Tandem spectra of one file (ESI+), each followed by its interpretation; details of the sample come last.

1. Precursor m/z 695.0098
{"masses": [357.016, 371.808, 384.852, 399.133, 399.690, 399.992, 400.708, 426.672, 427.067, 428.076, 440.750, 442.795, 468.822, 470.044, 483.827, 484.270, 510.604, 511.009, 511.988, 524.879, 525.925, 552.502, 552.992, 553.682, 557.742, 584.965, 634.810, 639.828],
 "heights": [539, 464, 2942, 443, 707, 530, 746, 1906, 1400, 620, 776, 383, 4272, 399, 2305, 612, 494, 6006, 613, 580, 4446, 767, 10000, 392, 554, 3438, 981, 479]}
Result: Likely inorganic or metal-containing ion. tR 30.7 min.

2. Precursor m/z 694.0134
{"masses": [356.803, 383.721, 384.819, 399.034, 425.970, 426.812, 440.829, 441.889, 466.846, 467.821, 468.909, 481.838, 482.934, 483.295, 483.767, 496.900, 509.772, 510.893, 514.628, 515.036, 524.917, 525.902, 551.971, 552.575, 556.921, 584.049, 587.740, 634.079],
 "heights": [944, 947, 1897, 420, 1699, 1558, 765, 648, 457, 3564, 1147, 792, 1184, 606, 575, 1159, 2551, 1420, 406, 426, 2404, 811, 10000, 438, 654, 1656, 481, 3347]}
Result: Likely inorganic or metal-containing ion. tR 30.7 min.

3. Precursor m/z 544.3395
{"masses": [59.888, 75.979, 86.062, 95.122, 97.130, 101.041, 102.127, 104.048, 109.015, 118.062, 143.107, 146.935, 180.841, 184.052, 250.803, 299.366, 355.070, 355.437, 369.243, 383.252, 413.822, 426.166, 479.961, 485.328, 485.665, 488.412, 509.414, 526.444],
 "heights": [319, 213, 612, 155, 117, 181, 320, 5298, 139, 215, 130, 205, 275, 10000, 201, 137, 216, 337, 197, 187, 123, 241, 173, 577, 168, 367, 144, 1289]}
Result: Best ion formula, uncertain: C28H51NO7P+. tR 30.7 min.

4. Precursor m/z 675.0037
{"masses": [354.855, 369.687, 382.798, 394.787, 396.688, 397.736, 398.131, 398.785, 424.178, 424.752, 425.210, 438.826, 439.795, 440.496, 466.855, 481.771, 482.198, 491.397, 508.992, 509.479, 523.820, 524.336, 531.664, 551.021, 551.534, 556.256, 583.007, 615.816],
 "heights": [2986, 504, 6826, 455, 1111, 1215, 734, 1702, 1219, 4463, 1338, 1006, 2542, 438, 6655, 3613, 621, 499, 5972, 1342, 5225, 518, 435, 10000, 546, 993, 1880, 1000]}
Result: Likely inorganic or metal-containing ion. tR 30.7 min.

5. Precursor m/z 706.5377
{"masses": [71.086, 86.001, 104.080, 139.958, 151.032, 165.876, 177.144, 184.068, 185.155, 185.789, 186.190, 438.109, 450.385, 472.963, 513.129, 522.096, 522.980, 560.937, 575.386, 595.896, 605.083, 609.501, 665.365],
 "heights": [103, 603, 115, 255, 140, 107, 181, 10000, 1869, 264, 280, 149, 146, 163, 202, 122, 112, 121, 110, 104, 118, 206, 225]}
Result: Best ion formula, uncertain: C38H77NO8P+. Some main peaks are unassigned, so the spectrum may be mixed. tR 30.7 min.

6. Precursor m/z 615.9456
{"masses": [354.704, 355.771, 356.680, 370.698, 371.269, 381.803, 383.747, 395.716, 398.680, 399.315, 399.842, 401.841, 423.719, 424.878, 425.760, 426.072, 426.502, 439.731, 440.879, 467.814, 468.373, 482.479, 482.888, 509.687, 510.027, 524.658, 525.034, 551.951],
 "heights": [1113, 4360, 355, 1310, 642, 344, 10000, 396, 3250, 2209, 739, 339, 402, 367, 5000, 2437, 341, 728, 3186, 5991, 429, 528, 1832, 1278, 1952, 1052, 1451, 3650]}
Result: Likely inorganic or metal-containing ion. tR 30.7 min.

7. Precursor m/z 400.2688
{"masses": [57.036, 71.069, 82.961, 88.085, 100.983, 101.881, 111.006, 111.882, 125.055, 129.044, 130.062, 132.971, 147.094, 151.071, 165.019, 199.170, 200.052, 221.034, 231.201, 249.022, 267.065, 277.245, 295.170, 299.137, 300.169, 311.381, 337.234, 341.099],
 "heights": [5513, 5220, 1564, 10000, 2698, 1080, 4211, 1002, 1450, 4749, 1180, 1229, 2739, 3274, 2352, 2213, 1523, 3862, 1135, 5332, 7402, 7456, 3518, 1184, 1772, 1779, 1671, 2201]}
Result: Best ion formula, uncertain: C21H38NO6+. This scan alone may not settle the call. Some main peaks are unassigned, so the spectrum may be mixed. tR 30.7 min.

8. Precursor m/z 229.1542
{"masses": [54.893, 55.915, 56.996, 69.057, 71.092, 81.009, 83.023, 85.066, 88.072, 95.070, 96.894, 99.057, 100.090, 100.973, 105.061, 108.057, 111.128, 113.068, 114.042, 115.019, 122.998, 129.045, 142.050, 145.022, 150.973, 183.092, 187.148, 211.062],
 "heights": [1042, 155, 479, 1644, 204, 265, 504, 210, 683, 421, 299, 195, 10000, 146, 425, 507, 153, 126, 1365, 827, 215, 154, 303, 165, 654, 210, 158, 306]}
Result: Best ion formula, uncertain: C11H21N2O3+. This scan alone may not settle the call. Some main peaks are unassigned, so the spectrum may be mixed. tR 30.7 min.

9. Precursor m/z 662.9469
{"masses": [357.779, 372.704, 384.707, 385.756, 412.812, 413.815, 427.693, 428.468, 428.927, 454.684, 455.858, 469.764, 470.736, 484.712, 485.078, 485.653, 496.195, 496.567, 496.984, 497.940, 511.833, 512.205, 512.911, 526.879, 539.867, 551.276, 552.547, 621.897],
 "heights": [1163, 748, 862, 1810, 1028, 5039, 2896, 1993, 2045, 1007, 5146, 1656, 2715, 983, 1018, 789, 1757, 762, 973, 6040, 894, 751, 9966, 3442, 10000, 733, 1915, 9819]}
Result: Likely inorganic or metal-containing ion. tR 30.7 min.

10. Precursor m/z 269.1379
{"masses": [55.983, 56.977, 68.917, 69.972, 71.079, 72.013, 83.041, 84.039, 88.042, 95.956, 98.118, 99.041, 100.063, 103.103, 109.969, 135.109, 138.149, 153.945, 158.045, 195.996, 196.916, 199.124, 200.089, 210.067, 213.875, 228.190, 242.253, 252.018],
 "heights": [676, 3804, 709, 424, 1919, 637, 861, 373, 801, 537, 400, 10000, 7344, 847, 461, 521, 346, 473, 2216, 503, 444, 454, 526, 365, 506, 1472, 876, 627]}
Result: Best ion formula, uncertain: C14H21O5+. This spectrum alone may not be enough to confirm it. Some main peaks are unassigned, so the spectrum may be mixed. tR 30.7 min.

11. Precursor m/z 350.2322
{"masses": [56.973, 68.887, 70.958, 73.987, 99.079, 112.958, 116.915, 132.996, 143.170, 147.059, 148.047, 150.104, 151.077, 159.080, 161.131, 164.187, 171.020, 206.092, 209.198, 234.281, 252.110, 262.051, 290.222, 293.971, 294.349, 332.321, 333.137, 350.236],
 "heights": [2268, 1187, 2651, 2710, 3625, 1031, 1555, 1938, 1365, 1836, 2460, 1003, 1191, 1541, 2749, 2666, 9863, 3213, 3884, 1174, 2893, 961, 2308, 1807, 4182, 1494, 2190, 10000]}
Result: Unassigned. tR 30.8 min.

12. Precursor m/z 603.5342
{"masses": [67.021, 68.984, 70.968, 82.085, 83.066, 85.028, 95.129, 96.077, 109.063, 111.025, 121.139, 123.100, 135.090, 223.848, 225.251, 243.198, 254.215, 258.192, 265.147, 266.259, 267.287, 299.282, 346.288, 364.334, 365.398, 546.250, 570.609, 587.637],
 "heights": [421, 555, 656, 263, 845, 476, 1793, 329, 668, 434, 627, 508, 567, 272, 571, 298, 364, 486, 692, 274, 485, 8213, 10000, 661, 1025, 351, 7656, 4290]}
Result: Ion formula C39H71O4+; adduct and structure open. This scan alone may not settle the call. Some main peaks are unassigned, so the spectrum may be mixed. tR 30.8 min.

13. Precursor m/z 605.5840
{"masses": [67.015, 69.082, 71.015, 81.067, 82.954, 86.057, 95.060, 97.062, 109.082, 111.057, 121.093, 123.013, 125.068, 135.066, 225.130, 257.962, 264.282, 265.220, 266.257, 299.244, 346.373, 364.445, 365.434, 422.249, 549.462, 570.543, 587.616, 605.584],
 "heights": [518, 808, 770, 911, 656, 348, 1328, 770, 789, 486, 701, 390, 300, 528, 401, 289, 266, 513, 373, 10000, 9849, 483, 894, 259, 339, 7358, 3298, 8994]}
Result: Not annotated. tR 30.8 min.

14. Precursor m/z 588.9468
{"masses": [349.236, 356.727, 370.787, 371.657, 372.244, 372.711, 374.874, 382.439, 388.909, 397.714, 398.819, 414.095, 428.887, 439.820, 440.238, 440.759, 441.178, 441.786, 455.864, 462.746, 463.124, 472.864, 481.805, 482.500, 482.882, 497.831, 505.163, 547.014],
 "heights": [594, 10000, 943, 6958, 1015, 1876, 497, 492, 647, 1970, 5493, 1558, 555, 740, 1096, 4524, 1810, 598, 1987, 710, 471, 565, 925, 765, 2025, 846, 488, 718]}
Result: Likely inorganic or metal-containing ion. tR 30.8 min.

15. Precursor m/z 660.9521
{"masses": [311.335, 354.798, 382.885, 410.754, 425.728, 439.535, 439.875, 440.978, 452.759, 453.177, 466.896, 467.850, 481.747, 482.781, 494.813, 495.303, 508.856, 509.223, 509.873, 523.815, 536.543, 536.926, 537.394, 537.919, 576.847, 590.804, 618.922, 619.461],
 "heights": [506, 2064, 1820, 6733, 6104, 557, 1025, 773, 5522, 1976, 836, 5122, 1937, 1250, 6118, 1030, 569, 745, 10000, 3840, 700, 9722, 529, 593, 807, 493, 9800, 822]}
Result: Likely inorganic or metal-containing ion. tR 30.8 min.

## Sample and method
Source: Homo sapiens
Instrument: Orbitrap Eclipse
Material: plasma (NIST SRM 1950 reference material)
Method: MS/MS in quadrupole linear ion trap
Project: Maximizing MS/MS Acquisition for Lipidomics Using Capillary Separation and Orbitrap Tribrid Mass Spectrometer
Keywords: lipidomics, nanoLC, tribrid instrument
